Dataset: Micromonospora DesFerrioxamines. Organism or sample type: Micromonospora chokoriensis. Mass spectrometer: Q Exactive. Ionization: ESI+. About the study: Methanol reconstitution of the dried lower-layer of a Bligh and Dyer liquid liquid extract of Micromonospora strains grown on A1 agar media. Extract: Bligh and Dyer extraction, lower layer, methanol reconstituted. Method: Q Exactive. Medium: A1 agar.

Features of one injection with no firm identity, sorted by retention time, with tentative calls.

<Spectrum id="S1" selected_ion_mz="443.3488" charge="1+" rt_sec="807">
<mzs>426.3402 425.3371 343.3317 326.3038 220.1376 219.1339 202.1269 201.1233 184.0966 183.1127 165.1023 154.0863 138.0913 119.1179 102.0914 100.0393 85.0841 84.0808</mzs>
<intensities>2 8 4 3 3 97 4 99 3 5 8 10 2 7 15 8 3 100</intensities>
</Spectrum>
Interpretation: Ion C24H47N2O5+, likely [M+H]+ of C24H46N2O5; structure open. Confidence 0.71.
Peaks: 84.0808 C5H10N+; 100.0393 C4H6NO2+; 102.0914 C5H12NO+; 119.1179 C5H15N2O+; 154.0863 C8H12NO2+; 165.1023 C9H13N2O+; 183.1127 C9H15N2O2+; 201.1233 C9H17N2O3+; 219.1339 C9H19N2O4+; 343.3317 C20H43N2O2+ loss of C4H4O3; 425.3371 C24H45N2O4+ loss of H2O

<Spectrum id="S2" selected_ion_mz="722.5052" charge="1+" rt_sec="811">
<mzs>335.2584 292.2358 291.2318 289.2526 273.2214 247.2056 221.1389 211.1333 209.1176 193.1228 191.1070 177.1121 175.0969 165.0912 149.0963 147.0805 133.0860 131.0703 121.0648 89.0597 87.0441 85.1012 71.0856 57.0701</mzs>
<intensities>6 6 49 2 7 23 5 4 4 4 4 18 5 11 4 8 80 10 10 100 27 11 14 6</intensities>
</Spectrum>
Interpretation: [M+NH4]+ of C37H68O12; a weak lead is CCCCCCCCCc1ccc(OCCOCCOCCOCCOCCOCCOCCOCCOCCOCCOCCO)cc1 or something close to it. Likely class: Phenol ethers. Confidence 0.52.
Candidates for C37H68O12 [M+NH4]+, with the chance of each: CCCCCCCCCc1ccc(OCCOCCOCCOCCOCCOCCOCCOCCOCCOCCOCCO)cc1 0.37; CCCCCCC(C)(C)c1ccc(OCCOCCOCCOCCOCCOCCOCCOCCOCCOCCOCCO)cc1 0.11; CCC(C)CCC(CC)c1ccc(OCCOCCOCCOCCOCCOCCOCCOCCOCCOCCOCCO)cc1 0.06; something else 0.46
Peaks: 57.0701 C4H9+; 71.0856 C5H11+; 85.1012 C6H13+; 87.0441 C4H7O2+; 89.0597 C4H9O2+; 121.0648 C8H9O+; 131.0703 C6H11O3+; 133.0860 C6H13O3+; 147.0805 C10H11O+; 165.0912 C10H13O2+; 175.0969 C8H15O4+; 177.1121 C8H17O4+; 191.1070 C12H15O2+; 193.1228 C12H17O2+; 221.1389 C10H21O5+; 247.2056 C17H27O+; 273.2214 C19H29O+; 291.2318 C19H31O2+; 335.2584 C21H35O3+

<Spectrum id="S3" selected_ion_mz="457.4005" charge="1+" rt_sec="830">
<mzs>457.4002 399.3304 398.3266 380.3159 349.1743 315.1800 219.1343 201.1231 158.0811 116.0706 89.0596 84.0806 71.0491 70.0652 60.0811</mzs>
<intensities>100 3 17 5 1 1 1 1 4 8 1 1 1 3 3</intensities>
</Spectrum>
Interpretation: Mass differences fit C3H9N to 398.3266. Candidate ion formulas, none certain: C26H53N2O4+ (score 0.52, explains 86%). If right, neutral C26H52N2O4, [M+H]+. If C26H53N2O4+: main product ions: 398.3266 C23H44NO4+, 380.3159 C23H42NO3+, 219.1343 C9H19N2O4+, 201.1231 C9H17N2O3+, 158.0811 C7H12NO3+, 116.0706 C5H10NO2+, 84.0806 C5H10N+, 70.0652 C4H8N+, 60.0811 C3H10N+. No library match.

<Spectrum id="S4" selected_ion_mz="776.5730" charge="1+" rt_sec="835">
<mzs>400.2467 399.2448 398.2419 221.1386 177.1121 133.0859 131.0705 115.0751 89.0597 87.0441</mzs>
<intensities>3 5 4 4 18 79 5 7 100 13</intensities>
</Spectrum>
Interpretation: Best ion formula, uncertain: C38H82NO14+. Likely class: Organooxygen compounds. Confidence 0.50.
Candidates for C38H78O14 [M+NH4]+, with the chance of each: CCCCCCCCCCCCOCCOCCOCCOCCOCCOCCOCCOCCOCCOCCOCCOCCOCCO 0.42; something else 0.58
Peaks: 87.0441 C4H7O2+; 89.0597 C4H9O2+; 115.0751 C6H11O2+; 131.0705 C6H11O3+; 133.0859 C6H13O3+; 177.1121 C8H17O4+

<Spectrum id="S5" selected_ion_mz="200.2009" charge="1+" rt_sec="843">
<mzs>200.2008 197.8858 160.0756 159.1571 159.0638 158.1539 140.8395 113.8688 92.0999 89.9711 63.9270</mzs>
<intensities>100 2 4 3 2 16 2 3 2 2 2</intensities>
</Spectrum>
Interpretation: Ion C12H26NO+, likely [M+H]+ of C12H25NO; structure open.

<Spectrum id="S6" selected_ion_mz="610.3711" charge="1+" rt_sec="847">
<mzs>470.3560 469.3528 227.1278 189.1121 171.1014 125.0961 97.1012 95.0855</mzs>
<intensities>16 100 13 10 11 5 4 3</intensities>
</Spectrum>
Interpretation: Mass differences fit C2H8NO4P to 469.3528. Fragments with one fitting formula: 171.1014 C9H15O3+. Candidate ion formulas, none certain: C34H53NNaO7+ (score 0.18, explains 100%); C36H52NO7+ (score 0.09, explains 100%). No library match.

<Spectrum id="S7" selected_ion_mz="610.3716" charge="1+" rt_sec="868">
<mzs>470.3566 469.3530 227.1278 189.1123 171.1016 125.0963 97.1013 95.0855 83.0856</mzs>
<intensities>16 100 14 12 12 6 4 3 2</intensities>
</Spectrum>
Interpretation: Mass differences fit C2H8NO4P to 469.3530. Fragments with one fitting formula: 171.1016 C9H15O3+, 125.0963 C8H13O+. Candidate ion formulas, none certain: C34H53NNaO7+ (score 0.25, explains 100%). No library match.

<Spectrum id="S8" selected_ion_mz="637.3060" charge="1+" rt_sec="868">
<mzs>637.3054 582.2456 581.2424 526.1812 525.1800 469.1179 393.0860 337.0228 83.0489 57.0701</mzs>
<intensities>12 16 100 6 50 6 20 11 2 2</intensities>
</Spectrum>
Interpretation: Best ion formula, uncertain: C33H51O8P2+. Confidence 0.58.
Candidates for C33H50O8P2 [M+H]+, with the chance of each: CC(C)(C)c1ccc(OP2(=O)OCC3(CO2)COP(=O)(Oc2ccc(C(C)(C)C)cc2C(C)(C)C)OC3)c(C(C)(C)C)c1 0.47; something else 0.53
Peaks: 337.0228 C11H15O8P2+; 393.0860 C15H23O8P2+; 469.1179 C21H27O8P2+ loss of C12H24; 525.1800 C25H35O8P2+ loss of C8H16; 581.2424 C29H43O8P2+ loss of C4H8; 637.3054 precursor

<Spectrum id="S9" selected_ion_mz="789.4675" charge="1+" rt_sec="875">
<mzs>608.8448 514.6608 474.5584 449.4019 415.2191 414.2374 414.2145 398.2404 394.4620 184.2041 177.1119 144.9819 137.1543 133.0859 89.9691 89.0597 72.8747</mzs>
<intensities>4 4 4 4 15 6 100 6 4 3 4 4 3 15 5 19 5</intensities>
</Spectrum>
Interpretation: Fragments with one fitting formula: 133.0859 C6H13O3+, 89.0597 C4H9O2+. Commonly read as 89.0597 (polyethylene glycol unit), though other structures fit. No confident formula. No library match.

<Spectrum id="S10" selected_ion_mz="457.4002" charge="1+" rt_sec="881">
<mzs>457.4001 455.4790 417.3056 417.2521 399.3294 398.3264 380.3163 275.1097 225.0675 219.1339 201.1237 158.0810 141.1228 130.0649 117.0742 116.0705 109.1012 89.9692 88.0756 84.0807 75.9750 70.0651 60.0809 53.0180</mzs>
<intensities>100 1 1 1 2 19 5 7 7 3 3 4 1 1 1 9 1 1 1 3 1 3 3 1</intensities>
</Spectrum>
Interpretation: Mass differences fit C3H9N to 398.3264. Fragments with one fitting formula: 158.0810 C7H12NO3+, 130.0649 C9H8N+, 116.0705 C5H10NO2+, 84.0807 C5H10N+, 70.0651 C4H8N+, 60.0809 C3H10N+. Commonly read as 70.0651 (proline immonium), though other structures fit. No confident formula. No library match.

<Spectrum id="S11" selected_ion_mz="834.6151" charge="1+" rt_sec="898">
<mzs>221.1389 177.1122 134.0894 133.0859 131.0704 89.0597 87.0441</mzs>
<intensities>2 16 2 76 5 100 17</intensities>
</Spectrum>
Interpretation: [M+NH4]+ of C41H84O15; a weak lead is CCCCCCCCCCCCCOCCOCCOCCOCCOCCOCCOCCOCCOCCOCCOCCOCCOCCOCCO or something close to it. Confidence 0.67.
Candidates for C41H84O15 [M+NH4]+, with the chance of each: CCCCCCCCCCCCCOCCOCCOCCOCCOCCOCCOCCOCCOCCOCCOCCOCCOCCOCCO 0.67; something else 0.33
Peaks: 87.0441 C4H7O2+; 89.0597 C4H9O2+; 131.0704 C6H11O3+; 133.0859 C6H13O3+; 177.1122 C8H17O4+

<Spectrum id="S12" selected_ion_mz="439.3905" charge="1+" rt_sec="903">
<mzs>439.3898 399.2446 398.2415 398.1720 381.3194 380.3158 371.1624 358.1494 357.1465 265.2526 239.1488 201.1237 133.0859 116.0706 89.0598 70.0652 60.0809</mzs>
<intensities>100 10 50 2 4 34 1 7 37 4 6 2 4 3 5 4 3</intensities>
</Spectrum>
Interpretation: Fragments with one fitting formula: 133.0859 C6H13O3+, 116.0706 C5H10NO2+, 89.0598 C4H9O2+, 70.0652 C4H8N+, 60.0809 C3H10N+. No confident formula. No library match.

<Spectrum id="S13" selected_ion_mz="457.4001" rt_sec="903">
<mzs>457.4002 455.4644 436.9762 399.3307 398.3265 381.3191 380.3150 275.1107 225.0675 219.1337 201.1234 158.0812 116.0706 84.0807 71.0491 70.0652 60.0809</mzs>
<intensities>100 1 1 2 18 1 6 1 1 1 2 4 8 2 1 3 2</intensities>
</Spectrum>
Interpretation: Mass differences fit C3H9N to 398.3265. Candidate ion formulas, none certain: C26H53N2O4+ (score 0.59, explains 77%). If right, neutral C26H52N2O4, [M+H]+. If C26H53N2O4+: main product ions: 398.3265 C23H44NO4+, 380.3150 C23H42NO3+, 201.1234 C9H17N2O3+, 158.0812 C7H12NO3+, 116.0706 C5H10NO2+, 84.0807 C5H10N+, 71.0491 C4H7O+, 70.0652 C4H8N+, 60.0809 C3H10N+. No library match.

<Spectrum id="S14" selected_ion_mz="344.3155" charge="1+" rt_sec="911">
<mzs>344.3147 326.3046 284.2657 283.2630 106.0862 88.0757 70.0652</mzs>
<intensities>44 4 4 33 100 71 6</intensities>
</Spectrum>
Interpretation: [M+H]+ of C20H41NO3; probably N,N-bis(2-hydroxyethyl)hexadecanamide, CCCCCCCCCCCCCCCC(=O)N(CCO)CCO or a near isomer. Likely class: Fatty Acyls. Confidence 0.78.
Candidates for C20H41NO3 [M+H]+, with the chance of each: N,N-bis(2-hydroxyethyl)hexadecanamide, CCCCCCCCCCCCCCCC(=O)N(CCO)CCO 0.78; something else 0.22
Peaks: 70.0652 C4H8N+; 88.0757 C4H10NO+; 106.0862 C4H12NO2+; 283.2630 C18H35O2+ loss of C2H7NO; 344.3147 precursor

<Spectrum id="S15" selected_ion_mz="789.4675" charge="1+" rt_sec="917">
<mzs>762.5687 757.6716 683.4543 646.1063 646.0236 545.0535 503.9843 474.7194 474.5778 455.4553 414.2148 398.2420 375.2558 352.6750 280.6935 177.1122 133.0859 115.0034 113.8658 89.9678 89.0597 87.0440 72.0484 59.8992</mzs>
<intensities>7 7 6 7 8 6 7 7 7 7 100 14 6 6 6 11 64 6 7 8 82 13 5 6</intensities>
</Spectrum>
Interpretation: Fragments with one fitting formula: 133.0859 C6H13O3+, 89.0597 C4H9O2+, 87.0440 C4H7O2+. Commonly read as 133.0859 (polyethylene glycol unit), 89.0597 (polyethylene glycol unit), though other structures fit. No confident formula. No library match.

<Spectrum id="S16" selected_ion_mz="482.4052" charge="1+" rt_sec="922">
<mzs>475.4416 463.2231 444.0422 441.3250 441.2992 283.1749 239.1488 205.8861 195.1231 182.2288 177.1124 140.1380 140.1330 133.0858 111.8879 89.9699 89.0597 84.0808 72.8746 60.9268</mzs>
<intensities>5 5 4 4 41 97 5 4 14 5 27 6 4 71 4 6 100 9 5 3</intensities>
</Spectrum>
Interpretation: Ion C25H56NO7+, likely [M+NH4]+ of C25H52O7; structure open. Likely class: Organooxygen compounds. Confidence 0.89.
Candidates for C25H52O7 [M+NH4]+, with the chance of each: CCCCCCCCCCCCCOCCOCCOCCOCCOCCOCCO 0.28; CCCCCCCCCCCC(C)OCCOCCOCCOCCOCCOCCO (in silico) 0.06; something else 0.66
Peaks: 195.1231 C8H19O5+; 239.1488 C10H23O6+; 283.1749 C12H27O7+ loss of C13H29N

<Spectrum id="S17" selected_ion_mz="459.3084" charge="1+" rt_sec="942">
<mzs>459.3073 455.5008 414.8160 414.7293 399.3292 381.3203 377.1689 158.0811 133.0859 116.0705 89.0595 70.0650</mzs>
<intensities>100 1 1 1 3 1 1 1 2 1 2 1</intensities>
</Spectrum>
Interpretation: Fragments with one fitting formula: 158.0811 C7H12NO3+, 133.0859 C6H13O3+, 116.0705 C5H10NO2+, 89.0595 C4H9O2+, 70.0650 C4H8N+. Commonly read as 133.0859 (polyethylene glycol unit), 89.0595 (polyethylene glycol unit), 70.0650 (proline immonium), though other structures fit. No confident formula. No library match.

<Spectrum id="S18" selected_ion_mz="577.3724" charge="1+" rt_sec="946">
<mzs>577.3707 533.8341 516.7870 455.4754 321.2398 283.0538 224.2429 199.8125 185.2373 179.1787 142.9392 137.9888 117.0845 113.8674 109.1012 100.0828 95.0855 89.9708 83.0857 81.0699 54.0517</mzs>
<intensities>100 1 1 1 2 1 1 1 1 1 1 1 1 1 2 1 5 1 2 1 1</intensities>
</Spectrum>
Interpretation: Best ion formula, uncertain: C33H53O8+.

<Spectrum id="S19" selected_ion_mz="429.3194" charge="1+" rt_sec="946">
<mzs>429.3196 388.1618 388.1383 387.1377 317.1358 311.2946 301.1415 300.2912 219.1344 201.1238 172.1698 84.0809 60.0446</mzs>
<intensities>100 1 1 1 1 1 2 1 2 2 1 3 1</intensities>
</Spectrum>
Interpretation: Fragments with one fitting formula: 172.1698 C10H22NO+, 84.0809 C5H10N+, 60.0446 C2H6NO+. Commonly read as 84.0809 (lysine or pipecolate immonium), though other structures fit. No confident formula. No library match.
